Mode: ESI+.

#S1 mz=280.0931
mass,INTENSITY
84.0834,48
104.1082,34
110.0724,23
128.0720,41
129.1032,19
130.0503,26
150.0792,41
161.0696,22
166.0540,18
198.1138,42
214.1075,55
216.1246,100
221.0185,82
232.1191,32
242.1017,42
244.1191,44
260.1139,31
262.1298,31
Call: Ion formula C8H20NNaO6P+; adduct and structure open. This ion alone may not settle the call. Much of the strong signal is not assigned to this ion. Elutes at 0.3 min.

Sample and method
Source given for the study: food metagenome
MS platform: maXis
Run details: extract: ethanol-water (19:1); method: C18 reverse phase, positive ESI, maXis Impact HD; material: black ant
Project: GFOP - Food - Italy - Italy plate2
Keywords: food, Italy
